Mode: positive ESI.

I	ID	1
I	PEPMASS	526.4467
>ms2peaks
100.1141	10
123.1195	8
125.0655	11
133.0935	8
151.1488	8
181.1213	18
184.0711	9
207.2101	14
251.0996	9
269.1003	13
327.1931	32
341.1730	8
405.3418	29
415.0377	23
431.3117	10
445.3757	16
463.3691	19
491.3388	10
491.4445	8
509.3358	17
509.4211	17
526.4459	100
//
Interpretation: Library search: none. No confident formula. Neutral losses: NH3 to 509.4211. Low-mass fragments fit 151.1488 C11H19+. It comes off at 3.4 min.

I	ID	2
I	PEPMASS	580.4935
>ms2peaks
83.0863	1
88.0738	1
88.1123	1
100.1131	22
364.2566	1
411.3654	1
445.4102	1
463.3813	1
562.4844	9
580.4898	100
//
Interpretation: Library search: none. No confident formula. Neutral losses: H2O to 562.4844. Low-mass fragments fit 100.1131 C6H14N+, 88.1123 C5H14N+, 83.0863 C6H11+. It comes off at 3.4 min.

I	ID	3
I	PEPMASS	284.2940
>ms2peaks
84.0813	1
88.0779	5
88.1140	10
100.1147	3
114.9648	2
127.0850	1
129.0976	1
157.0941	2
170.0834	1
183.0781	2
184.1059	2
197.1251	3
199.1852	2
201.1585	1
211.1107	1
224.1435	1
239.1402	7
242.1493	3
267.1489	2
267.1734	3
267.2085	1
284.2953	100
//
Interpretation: Ion formula probably C18H38NO+. It comes off at 3.4 min.

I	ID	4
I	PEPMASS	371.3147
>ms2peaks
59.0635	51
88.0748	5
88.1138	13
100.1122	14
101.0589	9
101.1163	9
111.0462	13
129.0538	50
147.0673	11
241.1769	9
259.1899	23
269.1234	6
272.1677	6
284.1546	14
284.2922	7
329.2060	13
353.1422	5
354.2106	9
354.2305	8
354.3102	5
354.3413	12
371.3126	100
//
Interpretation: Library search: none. No confident formula. Low-mass fragments fit 100.1122 C6H14N+. It comes off at 3.4 min.

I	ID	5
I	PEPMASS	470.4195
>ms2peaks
83.0874	6
88.0817	2
100.1133	63
305.2844	2
350.2631	2
371.3638	3
383.3199	2
389.3824	5
399.3450	3 <C24H47O4+ loss of C4H9N>
399.3593	3
407.3851	4
410.1488	2
410.2762	4
410.2988	2
417.3711	45 <C28H49O2+ loss of 2 H2O + NH3>
435.3828	53 <C28H51O3+ loss of H2O + NH3>
453.2138	2
453.2569	7
453.3288	2
453.3931	11 <C28H53O4+ loss of NH3>
470.4201	100 <C28H56NO4+ (precursor)>
//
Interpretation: The ion is C28H56NO4+. Likely class: Fatty Acyls. A better scan would help confirm this. It comes off at 3.4 min.

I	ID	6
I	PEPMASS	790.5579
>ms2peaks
184.0731	16 <C5H15NO4P+>
772.5458	27 <C42H79NO9P+ loss of H2O>
790.5580	100 <C42H81NO10P+ (precursor)>
//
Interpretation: Ion formula probably C42H81NO10P+. Likely class: Glycerophospholipids. It comes off at 3.4 min.

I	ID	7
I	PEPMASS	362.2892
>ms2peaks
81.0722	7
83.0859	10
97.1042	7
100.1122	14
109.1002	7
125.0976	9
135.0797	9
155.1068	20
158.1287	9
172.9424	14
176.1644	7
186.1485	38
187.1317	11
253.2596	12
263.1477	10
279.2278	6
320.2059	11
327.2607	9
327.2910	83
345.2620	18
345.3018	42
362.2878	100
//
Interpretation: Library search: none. No confident formula. Low-mass fragments fit 158.1287 C7H16N3O+, 100.1122 C6H14N+, 83.0859 C6H11+. It comes off at 3.4 min.

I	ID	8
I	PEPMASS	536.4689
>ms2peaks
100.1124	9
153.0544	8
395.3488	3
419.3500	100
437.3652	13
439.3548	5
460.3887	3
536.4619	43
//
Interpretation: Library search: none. Ranked ion formulas (unconfirmed): C33H62NO4+, score 0.41. Low-mass fragments fit 100.1124 C6H14N+. It comes off at 3.5 min.

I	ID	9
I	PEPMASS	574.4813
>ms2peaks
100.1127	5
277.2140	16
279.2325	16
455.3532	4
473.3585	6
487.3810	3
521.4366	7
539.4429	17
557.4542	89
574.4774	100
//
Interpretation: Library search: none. No confident formula. Neutral losses: NH3 to 557.4542. Low-mass fragments fit 100.1127 C6H14N+. It comes off at 3.5 min.

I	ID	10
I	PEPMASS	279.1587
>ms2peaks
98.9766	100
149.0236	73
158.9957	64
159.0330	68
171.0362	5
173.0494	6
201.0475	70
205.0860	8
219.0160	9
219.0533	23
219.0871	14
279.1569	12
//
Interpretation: Reads as calcium adduct ion (CaC10H27N2O4+). It comes off at 3.5 min.

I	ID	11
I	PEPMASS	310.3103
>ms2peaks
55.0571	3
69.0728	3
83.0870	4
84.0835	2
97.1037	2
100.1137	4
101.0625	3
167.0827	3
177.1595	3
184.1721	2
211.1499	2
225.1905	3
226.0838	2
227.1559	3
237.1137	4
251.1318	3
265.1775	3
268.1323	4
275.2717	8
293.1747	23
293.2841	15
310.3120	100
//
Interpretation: Ion formula probably C20H40NO+. A better scan would help confirm this. It comes off at 3.6 min.

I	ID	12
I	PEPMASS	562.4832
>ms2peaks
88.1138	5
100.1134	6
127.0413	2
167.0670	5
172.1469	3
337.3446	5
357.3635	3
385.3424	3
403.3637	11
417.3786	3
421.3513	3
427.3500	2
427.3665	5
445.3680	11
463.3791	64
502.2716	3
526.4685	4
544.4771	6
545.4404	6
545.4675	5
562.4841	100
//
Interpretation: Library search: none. Ranked ion formulas (unconfirmed): C35H64NO4+, score 0.48. It comes off at 3.6 min.

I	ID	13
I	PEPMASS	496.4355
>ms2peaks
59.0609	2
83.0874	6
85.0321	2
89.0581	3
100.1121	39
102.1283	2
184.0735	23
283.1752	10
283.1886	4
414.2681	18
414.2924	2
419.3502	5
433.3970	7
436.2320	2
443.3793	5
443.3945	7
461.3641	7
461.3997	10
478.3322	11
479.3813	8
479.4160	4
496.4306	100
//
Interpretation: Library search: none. No confident formula. Neutral losses: H2O + NH3 to 461.3997. Low-mass fragments fit 100.1121 C6H14N+. It comes off at 3.6 min.

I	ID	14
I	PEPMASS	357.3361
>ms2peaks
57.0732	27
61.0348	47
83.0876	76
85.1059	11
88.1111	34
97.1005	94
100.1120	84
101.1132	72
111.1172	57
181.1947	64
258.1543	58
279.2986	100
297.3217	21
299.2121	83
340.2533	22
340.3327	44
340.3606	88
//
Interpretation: Ion formula probably C22H45O3+. A better scan would help confirm this. It comes off at 3.6 min.

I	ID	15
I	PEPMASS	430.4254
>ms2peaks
85.1062	3
100.1121	9
111.1133	4
121.1028	4
135.1140	6
153.1315	6
163.1460	4
171.1375	5 <C10H19O2+>
185.1567	4
195.1799	4
223.2048	4 <C15H27O+>
241.2158	5
269.2549	6
281.2527	4
311.2840	4
339.3270	7
359.3727	12
377.3798	34 <C26H49O+ loss of 2 H2O + NH3>
395.3472	9
395.3881	100 <C26H51O2+ loss of H2O + NH3>
413.3497	5
430.4259	19 <C26H56NO3+ (precursor)>
//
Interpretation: C26H56NO3+; most likely C26H52O3 as [M+NH4]+. No structure assigned. Likely class: Fatty Acyls. A better scan would help confirm this. It comes off at 3.7 min.
Structure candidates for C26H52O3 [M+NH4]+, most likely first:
- 0.04 16-hydroxyhexacosanoic acid, CCCCCCCCCCC(O)CCCCCCCCCCCCCCC(=O)O
- 0.04 17-hydroxyhexacosanoic acid, CCCCCCCCCC(O)CCCCCCCCCCCCCCCC(=O)O
- 0.04 15-hydroxyhexacosanoic acid, CCCCCCCCCCCC(O)CCCCCCCCCCCCCC(=O)O
- 0.03 14-hydroxyhexacosanoic acid, CCCCCCCCCCCCC(O)CCCCCCCCCCCCC(=O)O
- 0.03 20-hydroxyhexacosanoic acid, CCCCCCC(O)CCCCCCCCCCCCCCCCCCC(=O)O
- 0.82 other

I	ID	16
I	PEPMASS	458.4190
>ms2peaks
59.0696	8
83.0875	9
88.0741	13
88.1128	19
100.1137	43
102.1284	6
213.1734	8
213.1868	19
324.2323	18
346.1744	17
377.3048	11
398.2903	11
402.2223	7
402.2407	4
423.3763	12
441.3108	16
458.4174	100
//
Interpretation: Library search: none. No confident formula. Low-mass fragments fit 102.1284 C6H16N+, 88.1128 C5H14N+. It comes off at 3.7 min.

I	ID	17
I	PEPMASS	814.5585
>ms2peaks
184.0732	12 <C5H15NO4P+>
796.5507	19 <C44H79NO9P+ loss of H2O>
796.6129	1
814.5550	100 <C44H81NO10P+ (precursor)>
//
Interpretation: C44H81NO10P+; most likely C44H80NO10P as [M+H]+. No structure assigned. Likely class: Glycerophospholipids. It comes off at 3.7 min.
Structure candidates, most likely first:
- 0.08 p-isopgf2-pc, CCCCCCCCCCCCCCCC(=O)OCC(COP(=O)([O-])OCC[N+](C)(C)C)OC(=O)CCCC=CCC1C(O)CC(O)C1C=CC(O)CCCCC as [M+H-H2O]+
- 0.05 CCC=CCC(O)C=CC1C2CC(OO2)C1CC=CCCCC(=O)OC(COCCCCCCCCCCCCCCCC)COP(=O)([O-])OCC[N+](C)(C)C as [M+H]+
- 0.87 other

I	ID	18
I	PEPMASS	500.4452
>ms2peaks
83.0866	5 <C6H11+>
100.1125	76 <C6H14N+>
102.1287	8 <C6H16N+>
192.9799	3
210.9967	3
259.0992	4
328.2887	3
329.2993	7
351.3242	3 <C23H43O2+>
374.9680	17
401.2642	9
401.3337	8
423.2821	3
433.3708	3
447.4197	7 <C30H55O2+ loss of C3H3N>
465.2835	4
465.3478	4
465.3948	3
483.3215	5
483.3463	4
483.3687	4
500.4424	100 <C33H58NO2+ (precursor)>
//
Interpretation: Ion formula probably C33H58NO2+. It comes off at 3.7 min.

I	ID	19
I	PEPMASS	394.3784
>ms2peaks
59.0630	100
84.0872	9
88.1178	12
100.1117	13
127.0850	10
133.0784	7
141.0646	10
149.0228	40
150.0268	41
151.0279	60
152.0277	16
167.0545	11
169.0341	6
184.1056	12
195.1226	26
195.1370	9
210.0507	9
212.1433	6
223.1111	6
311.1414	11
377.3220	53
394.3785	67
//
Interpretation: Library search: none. No confident formula. Low-mass fragments fit 100.1117 C6H14N+. It comes off at 3.8 min.

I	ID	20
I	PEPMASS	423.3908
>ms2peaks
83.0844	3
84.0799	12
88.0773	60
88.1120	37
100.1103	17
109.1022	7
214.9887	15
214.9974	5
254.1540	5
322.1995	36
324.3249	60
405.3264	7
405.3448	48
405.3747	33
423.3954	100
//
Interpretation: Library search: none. No confident formula. Low-mass fragments fit 109.1022 C8H13+, 88.1120 C5H14N+. It comes off at 3.8 min.

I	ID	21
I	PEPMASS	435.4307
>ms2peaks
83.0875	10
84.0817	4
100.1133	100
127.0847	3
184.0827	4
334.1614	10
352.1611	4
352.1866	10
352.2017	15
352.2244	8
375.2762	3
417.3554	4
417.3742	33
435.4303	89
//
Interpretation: Ion formula probably C28H55N2O+. A better scan would help confirm this. It comes off at 3.8 min.

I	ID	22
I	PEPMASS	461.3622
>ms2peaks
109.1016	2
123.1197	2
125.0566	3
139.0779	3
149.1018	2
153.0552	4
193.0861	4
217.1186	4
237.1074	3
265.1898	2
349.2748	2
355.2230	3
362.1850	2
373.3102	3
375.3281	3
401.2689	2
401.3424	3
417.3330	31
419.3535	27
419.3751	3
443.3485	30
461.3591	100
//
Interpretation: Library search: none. No confident formula. Neutral losses: C2H2O to 419.3535, C2H4O2 to 401.3424. Low-mass fragments fit 153.0552 C8H9O3+, 109.1016 C8H13+. It comes off at 3.9 min.

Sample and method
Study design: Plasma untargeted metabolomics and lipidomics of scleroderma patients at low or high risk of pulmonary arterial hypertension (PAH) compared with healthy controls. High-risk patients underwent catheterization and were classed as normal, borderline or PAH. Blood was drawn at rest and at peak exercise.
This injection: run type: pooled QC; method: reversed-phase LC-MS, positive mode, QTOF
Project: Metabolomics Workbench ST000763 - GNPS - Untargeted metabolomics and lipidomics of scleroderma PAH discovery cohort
